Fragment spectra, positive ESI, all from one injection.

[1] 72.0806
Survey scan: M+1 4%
strong (>30%): 72.0807 [C4H10N+ (precursor)] 55.0541 [C4H7+ (loss of NH3)]
medium (5-30%): 44.0494 [C2H6N+ (loss of C2H4)] 57.0572
weak (<5%): 42.1822 40.3346
Likely formula C4H9N ([M+H]+, ion C4H10N+). (p = 0.92). Eluted at 9.3 min. Energy setting: 50.
Possible structures (probability): Pyrrolidine, C1CCNC1 as [M+H]+, p=0.25; 1-amino-2-methylpropan-2-ol, CC(C)(O)CN as [M+H-H2O]+, p=0.05; other, p=0.70

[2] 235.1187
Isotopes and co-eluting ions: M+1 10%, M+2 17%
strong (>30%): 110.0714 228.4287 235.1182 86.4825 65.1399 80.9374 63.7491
Composition C11H15N4O2+; not identified further. This scan alone may not settle the call. Some main peaks are unassigned, so the spectrum may be mixed. Eluted at 9.3 min. Energy setting: 50.

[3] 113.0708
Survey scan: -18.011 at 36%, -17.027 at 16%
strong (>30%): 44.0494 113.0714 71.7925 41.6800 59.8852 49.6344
Best ion formula, uncertain: C5H9N2O+. This scan alone may not settle the call. Eluted at 9.3 min. Energy setting: 50.

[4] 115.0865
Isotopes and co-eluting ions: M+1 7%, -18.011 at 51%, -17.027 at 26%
strong (>30%): 70.0650 [C4H8N+ (loss of CH3NO)]
medium (5-30%): 98.8179 97.0386
Composition C5H11N2O+; not identified further. Likely class: Carboxylic acids and derivatives. This scan alone may not settle the call. (p = 0.98). Eluted at 9.3 min. Energy setting: 50.
Possible structures (probability): Ornithine, NCCCC(N)C(=O)O as [M+H-H2O]+, p=0.30; prolinamide, NC(=O)C1CCCN1 as [M+H]+, p=0.05; other, p=0.65

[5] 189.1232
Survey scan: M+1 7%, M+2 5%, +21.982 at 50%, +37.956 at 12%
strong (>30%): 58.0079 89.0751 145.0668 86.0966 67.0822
Composition C8H17N2O3+; not identified further. This scan alone may not settle the call. Some main peaks are unassigned, so the spectrum may be mixed. Eluted at 9.3 min. Energy setting: 50.

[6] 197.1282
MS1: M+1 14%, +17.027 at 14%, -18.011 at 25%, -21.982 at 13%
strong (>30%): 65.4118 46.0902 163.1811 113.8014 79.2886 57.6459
Composition C10H17N2O2+; not identified further. This scan alone may not settle the call. Some main peaks are unassigned, so the spectrum may be mixed. Eluted at 9.3 min. Energy setting: 50.

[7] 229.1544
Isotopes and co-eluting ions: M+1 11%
strong (>30%): 70.0650 [C4H8N+]
medium (5-30%): 84.0809 [C5H10N+]
weak (<5%): 73.1661 186.8373 151.7227
Best ion formula, uncertain: C11H21N2O3+. (p = 0.82). Eluted at 9.3 min. Energy setting: 50.

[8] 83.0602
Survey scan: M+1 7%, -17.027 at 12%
strong (>30%): 83.0603 [C4H7N2+ (precursor)]
medium (5-30%): 42.0338 [C2H4N+ (loss of C2H3N)] 65.6157
Composition C4H7N2+; not identified further. This scan alone may not settle the call. (p = 0.98). Eluted at 9.3 min. Energy setting: 50.

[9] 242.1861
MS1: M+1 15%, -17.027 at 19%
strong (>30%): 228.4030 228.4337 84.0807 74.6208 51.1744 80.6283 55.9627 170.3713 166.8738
Composition C12H24N3O2+; not identified further. This scan alone may not settle the call. Some main peaks are unassigned, so the spectrum may be mixed. Eluted at 9.3 min. Energy setting: 50.

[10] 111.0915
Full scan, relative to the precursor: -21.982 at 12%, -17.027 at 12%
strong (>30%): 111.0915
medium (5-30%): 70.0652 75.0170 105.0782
Composition C6H11N2+; not identified further. Eluted at 9.3 min. Energy setting: 50.

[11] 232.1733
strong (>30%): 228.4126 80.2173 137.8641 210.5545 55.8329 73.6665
Best ion formula, uncertain: C11H23N2O3+. What was isolated is the M+1 isotope of that ion. Eluted at 9.3 min. Energy setting: 50.

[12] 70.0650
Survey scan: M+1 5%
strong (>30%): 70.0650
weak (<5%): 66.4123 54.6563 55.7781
Composition C4H8N+; not identified further. This scan alone may not settle the call. Eluted at 9.3 min. Energy setting: 50.

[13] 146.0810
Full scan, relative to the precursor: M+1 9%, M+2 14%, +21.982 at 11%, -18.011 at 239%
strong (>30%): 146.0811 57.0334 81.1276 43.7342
Composition C6H12NO3+; not identified further. This scan alone may not settle the call. Eluted at 9.3 min. Energy setting: 50.

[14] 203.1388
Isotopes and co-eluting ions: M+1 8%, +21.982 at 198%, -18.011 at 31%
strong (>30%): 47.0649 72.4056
Composition C9H19N2O3+; not identified further. This scan alone may not settle the call. Some main peaks are unassigned, so the spectrum may be mixed. Eluted at 9.3 min. Energy setting: 50.

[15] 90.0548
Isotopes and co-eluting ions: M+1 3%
strong (>30%): 44.0494 [C2H6N+ (loss of CH2O2)]
medium (5-30%): 72.0808
[M+H]+ of C3H7NO2; best candidate, uncertain: Alanine, CC(N)C(=O)O. Likely class: Carboxylic acids and derivatives. (p = 0.51). Eluted at 9.3 min. Energy setting: 50.
Possible structures for C3H7NO2 [M+H]+ (probability): Alanine, CC(N)C(=O)O, p=0.51; Sarcosine, CNCC(=O)O, p=0.13; other, p=0.36

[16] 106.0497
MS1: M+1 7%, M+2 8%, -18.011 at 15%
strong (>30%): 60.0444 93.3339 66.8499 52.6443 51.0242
Best ion formula, uncertain: C4H10NS+. What was isolated is the M+2 isotope of that ion. Eluted at 9.3 min. Energy setting: 50.

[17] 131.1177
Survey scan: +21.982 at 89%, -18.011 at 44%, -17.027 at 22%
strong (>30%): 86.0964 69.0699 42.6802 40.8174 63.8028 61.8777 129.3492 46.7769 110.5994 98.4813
Tentatively isoleucinamide, CCC(C)C(N)C(N)=O or a related isomer (C6H14N2O, [M+H]+). Some main peaks are unassigned, so the spectrum may be mixed. Eluted at 9.3 min. Energy setting: 50.

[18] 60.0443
strong (>30%): 60.0443 [C2H6NO+ (precursor)] 43.0178 [C2H3O+ (loss of NH3)]
weak (<5%): 42.0338 [C2H4N+ (loss of H2O)] 47.1438
[M+H]+ of C2H5NO, probably Acetamide, CC(N)=O. Likely class: Carboximidic acids and derivatives. (p = 0.81). Eluted at 9.3 min. Energy setting: 50.
Possible structures for C2H5NO [M+H]+ (probability): Acetamide, CC(N)=O, p=0.81; other, p=0.19

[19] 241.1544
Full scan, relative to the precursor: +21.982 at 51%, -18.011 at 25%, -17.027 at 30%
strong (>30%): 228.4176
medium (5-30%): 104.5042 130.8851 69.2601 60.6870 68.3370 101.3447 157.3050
Composition C12H21N2O3+; not identified further. This scan alone may not settle the call. Some main peaks are unassigned, so the spectrum may be mixed. Eluted at 9.3 min. Energy setting: 50.

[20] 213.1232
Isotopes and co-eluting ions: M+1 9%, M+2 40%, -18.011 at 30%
strong (>30%): 72.0809 [C4H10N+] 86.0964 [C5H12N+] 159.8892 75.0498 122.0683
Composition C10H17N2O3+; not identified further. This scan alone may not settle the call. (p = 0.95). Eluted at 9.3 min. Energy setting: 50.

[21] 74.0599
strong (>30%): 74.0600 [C3H8NO+ (precursor)] 46.0651 [C2H8N+ (loss of CO)] 56.0494 [C3H6N+ (loss of H2O)] 57.0333 [C3H5O+ (loss of NH3)]
medium (5-30%): 66.4911 49.9833 51.0027 68.1913 70.6798
Likely formula C3H7NO ([M+H]+, ion C3H8NO+). (p = 0.85) The spectrum may be mixed. Eluted at 9.3 min. Energy setting: 50.
Possible structures for C3H7NO [M+H]+ (probability): Aminoacetone, CC(=O)CN, p=0.39; Propanamide, CCC(N)=O, p=0.09; 2-aminoprop-2-en-1-ol, C=C(N)CO, p=0.03; other, p=0.49

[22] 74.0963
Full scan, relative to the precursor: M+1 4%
strong (>30%): 74.0963 [C4H12N+ (precursor)]
medium (5-30%): 46.0650 [C2H8N+ (loss of C2H4)] 56.0494
weak (<5%): 57.0334 57.0698 [C4H9+ (loss of NH3)]
Composition C4H12N+; not identified further. Likely class: Organonitrogen compounds. (p = 1.00). Eluted at 9.3 min. Energy setting: 50.

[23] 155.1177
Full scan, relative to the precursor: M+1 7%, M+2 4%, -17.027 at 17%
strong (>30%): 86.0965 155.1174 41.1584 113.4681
Composition C8H15N2O+; not identified further. This scan alone may not settle the call. Eluted at 9.3 min. Energy setting: 50.

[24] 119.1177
strong (>30%): 102.0911 [C5H12NO+ (loss of NH3)] 58.0650 [C3H8N+ (loss of C2H7NO)] 93.1013
Likely formula C5H14N2O ([M+H]+, ion C5H15N2O+). (p = 0.89) The spectrum may be mixed. Eluted at 9.3 min. Energy setting: 50.
Possible structures for C5H14N2O [M+H]+ (probability): 3-[aminomethyl(methyl)amino]propan-1-ol, CN(CN)CCCO, p=0.09; 2-[1-aminoethyl(methyl)amino]ethanol, CC(N)N(C)CCO, p=0.07; 1-(1-aminoethylamino)propan-2-ol, CC(O)CNC(C)N, p=0.05; 1-(2-aminoethylamino)propan-2-ol, CC(O)CNCCN, p=0.04; other, p=0.75

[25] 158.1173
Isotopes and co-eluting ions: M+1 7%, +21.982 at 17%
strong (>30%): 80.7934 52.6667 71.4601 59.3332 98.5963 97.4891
Composition C8H16NO2+; not identified further. This scan alone may not settle the call. Some main peaks are unassigned, so the spectrum may be mixed. Eluted at 9.3 min. Energy setting: 50.

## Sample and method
Mass spectrometer: Thermo Orbitrap Exploris 240
Sample: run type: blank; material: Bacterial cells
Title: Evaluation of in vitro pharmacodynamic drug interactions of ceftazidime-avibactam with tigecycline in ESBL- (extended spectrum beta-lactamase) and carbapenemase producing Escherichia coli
